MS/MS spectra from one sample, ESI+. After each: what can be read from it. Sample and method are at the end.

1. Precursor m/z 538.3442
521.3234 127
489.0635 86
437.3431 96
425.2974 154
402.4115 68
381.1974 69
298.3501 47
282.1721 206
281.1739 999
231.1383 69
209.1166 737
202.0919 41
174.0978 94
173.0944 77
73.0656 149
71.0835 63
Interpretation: Ion C29H48NO8+, likely [M+NH4]+ of C29H44O8; structure open. Class: Benzene and substituted derivatives. A better scan would help confirm this. Confidence 0.90. RT 11.5 min.
Peak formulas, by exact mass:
- m/z 281.1739 C16H25O4+
- m/z 231.1383 C15H19O2+
- m/z 209.1166 C12H17O3+
- m/z 73.0656 C4H9O+
Candidates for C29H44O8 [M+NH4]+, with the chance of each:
- COCC(C)OCC(O)COc1ccc(C(C)(C)c2ccc(OCC(O)COC(C)COC)cc2)cc1 (in silico) (0.16)
- none of these (0.84)

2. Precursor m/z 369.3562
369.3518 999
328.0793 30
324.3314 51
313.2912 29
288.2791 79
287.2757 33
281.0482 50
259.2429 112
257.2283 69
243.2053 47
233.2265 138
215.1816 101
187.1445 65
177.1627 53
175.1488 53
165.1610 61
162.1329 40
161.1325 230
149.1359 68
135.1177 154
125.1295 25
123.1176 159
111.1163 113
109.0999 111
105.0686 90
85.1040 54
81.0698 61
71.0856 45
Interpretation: Best ion formula, uncertain: C27H45+. Confidence 0.76. RT 8.1 min.
Peak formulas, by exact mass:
- m/z 369.3518 C27H45+ precursor
- m/z 288.2791 C21H36+•
- m/z 259.2429 C19H31+
- m/z 233.2265 C17H29+
- m/z 177.1627 C13H21+
- m/z 175.1488 C13H19+
- m/z 161.1325 C12H17+
- m/z 135.1177 C10H15+
- m/z 123.1176 C9H15+
- m/z 111.1163 C8H15+
- m/z 81.0698 C6H9+
- m/z 71.0856 C5H11+

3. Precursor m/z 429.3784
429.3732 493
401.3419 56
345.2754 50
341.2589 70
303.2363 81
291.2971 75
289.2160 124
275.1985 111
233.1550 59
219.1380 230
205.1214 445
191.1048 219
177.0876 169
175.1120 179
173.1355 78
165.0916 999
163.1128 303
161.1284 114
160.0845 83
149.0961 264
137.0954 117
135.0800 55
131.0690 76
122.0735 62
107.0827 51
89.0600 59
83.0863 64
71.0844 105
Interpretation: Ion formula C29H49O2+; adduct and structure open. A better scan would help confirm this. Confidence 0.92. RT 8.3 min.
Peak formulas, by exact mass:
- m/z 429.3732 C29H49O2+ precursor
- m/z 401.3419 C27H45O2+ loss of C2H4
- m/z 289.2160 C19H29O2+
- m/z 275.1985 C18H27O2+
- m/z 219.1380 C14H19O2+
- m/z 205.1214 C13H17O2+
- m/z 175.1120 C12H15O+
- m/z 165.0916 C10H13O2+
- m/z 149.0961 C10H13O+
- m/z 137.0954 C9H13O+
- m/z 135.0800 C9H11O+
- m/z 83.0863 C6H11+
- m/z 71.0844 C5H11+

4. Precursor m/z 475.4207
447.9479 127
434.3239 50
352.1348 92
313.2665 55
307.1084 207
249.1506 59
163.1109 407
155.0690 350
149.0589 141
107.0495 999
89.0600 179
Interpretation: Best ion formula, uncertain: C31H55O3+. Confidence 0.61. RT 8.6 min.
Peak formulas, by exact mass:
- m/z 163.1109 C11H15O+
- m/z 149.0589 C9H9O2+
- m/z 107.0495 C7H7O+
Candidates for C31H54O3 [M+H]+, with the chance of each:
- octadecyl 3-(3-tert-butyl-4-hydroxyphenyl)propanoate, CCCCCCCCCCCCCCCCCCOC(=O)CCc1ccc(O)c(C(C)(C)C)c1 (0.43)
- none of these (0.57)

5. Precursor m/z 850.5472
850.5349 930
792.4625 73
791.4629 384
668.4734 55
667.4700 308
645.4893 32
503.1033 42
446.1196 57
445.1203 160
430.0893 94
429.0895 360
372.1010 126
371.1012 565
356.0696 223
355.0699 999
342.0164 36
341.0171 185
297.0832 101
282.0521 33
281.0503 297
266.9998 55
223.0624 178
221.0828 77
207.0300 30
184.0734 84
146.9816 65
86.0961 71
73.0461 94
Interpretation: Precursor loses C3H9N to 791.4629. Fragments with one fitting formula: 86.0961 C5H12N+. RT 5.7 min.

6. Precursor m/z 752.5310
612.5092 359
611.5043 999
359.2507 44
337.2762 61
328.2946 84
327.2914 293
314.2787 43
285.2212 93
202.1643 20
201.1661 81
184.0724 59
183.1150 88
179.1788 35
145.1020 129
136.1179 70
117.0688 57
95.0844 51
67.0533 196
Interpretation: Best ion formula, uncertain: C42H75NO8P+. Confidence 0.72. RT 6.3 min.
Peak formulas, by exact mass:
- m/z 611.5043 C40H67O4+
- m/z 327.2914 C23H37N+•
- m/z 285.2212 C20H29O+
- m/z 184.0724 C5H15NO4P+
- m/z 183.1150 C7H20O3P+
- m/z 145.1020 C11H13+
- m/z 117.0688 C9H9+
- m/z 95.0844 C7H11+
- m/z 67.0533 C5H7+

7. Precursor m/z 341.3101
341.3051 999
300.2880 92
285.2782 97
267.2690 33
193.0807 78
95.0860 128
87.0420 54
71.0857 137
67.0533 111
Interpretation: Fragments with one fitting formula: 95.0860 C7H11+, 71.0857 C5H11+. RT 4.9 min.

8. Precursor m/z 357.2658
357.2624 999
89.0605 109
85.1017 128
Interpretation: Best ion formula, uncertain: C18H38NaO5+. Another ion of the same compound would help confirm this. Confidence 0.72. RT 13.4 min.
Peak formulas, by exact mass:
- m/z 357.2624 C18H38NaO5+ precursor
- m/z 85.1017 C6H13+

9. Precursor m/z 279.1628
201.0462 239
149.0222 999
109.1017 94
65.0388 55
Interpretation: Ion C16H23O4+, likely [M+H]+ of C16H22O4; structure open. Confidence 0.98. RT 4.9 min.
Peak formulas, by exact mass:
- m/z 149.0222 C8H5O3+
- m/z 109.1017 C8H13+
- m/z 65.0388 C5H5+
Candidates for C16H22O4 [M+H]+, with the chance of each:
- Dibutyl phthalate, CCCCOC(=O)c1ccccc1C(=O)OCCCC (0.28)
- Octyl hydrogen phthalate, CCCCCCCCOC(=O)c1ccccc1C(=O)O (0.07)
- Diisobutyl phthalate, CC(C)COC(=O)c1ccccc1C(=O)OCC(C)C (0.06)
- MEHP, CCCCC(CC)COC(=O)c1ccccc1C(=O)O (0.04)
- none of these (0.55)

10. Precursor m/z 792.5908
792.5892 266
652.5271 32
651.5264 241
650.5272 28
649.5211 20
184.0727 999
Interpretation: Best ion formula, uncertain: C46H83NO7P+. A better scan would help confirm this. Confidence 0.52. RT 6.3 min.
Peak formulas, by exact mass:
- m/z 792.5892 C46H83NO7P+ precursor
- m/z 184.0727 C5H15NO4P+

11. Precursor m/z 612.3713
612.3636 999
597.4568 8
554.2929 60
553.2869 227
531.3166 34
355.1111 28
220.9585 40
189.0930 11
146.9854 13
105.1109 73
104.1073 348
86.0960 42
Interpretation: Likely the lipid PC 22:2 (C30H56NO8P, [M+Na]+). Confidence 0.86. RT 3.8 min.
Peak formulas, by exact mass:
- m/z 612.3636 C30H56NNaO8P+ precursor
- m/z 553.2869 C27H47NaO8P+ loss of C3H9N
- m/z 104.1073 C5H14NO+
- m/z 86.0960 C5H12N+

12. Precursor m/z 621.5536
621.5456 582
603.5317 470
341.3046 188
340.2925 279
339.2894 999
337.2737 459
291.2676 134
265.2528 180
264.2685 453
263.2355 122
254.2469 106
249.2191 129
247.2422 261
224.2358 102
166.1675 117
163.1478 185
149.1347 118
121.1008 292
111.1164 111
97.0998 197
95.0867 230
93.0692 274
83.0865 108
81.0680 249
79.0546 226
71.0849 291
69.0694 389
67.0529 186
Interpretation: Best ion formula, uncertain: C39H73O5+. Class: Glycerolipids. Confidence 0.80. RT 7.0 min.
Peak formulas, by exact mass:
- m/z 621.5456 C39H73O5+ precursor
- m/z 603.5317 C39H71O4+ loss of H2O
- m/z 341.3046 C21H41O3+
- m/z 339.2894 C21H39O3+
- m/z 337.2737 C21H37O3+
- m/z 291.2676 C20H35O+
- m/z 265.2528 C18H33O+
- m/z 263.2355 C18H31O+
- m/z 247.2422 C18H31+
- m/z 163.1478 C12H19+
- m/z 121.1008 C9H13+
- m/z 111.1164 C8H15+
- m/z 93.0692 C7H9+
- m/z 83.0865 C6H11+
- m/z 79.0546 C6H7+
- m/z 71.0849 C5H11+
- m/z 69.0694 C5H9+

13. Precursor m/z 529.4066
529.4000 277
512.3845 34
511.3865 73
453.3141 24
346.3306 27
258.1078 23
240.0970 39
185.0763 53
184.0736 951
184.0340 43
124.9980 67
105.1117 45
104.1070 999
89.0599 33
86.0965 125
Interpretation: Fragments with one fitting formula: 104.1070 C5H14NO+, 86.0965 C5H12N+. Often a marker: 104.1070 (choline); isomers are possible. RT 3.8 min.

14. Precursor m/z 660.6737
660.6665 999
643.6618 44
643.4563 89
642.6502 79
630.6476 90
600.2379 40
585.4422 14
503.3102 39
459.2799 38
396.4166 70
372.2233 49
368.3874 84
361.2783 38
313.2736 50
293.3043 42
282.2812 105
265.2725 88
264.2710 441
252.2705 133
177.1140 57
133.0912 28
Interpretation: Best ion formula, uncertain: C44H86NO2+. A better scan would help confirm this. RT 7.6 min.

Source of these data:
Instrument: 6560 Q-TOF LC/MS
Study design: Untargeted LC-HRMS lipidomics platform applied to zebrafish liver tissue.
This injection: run type: pooled QC
Dataset: Lipidomics of zebrafish liver tissues
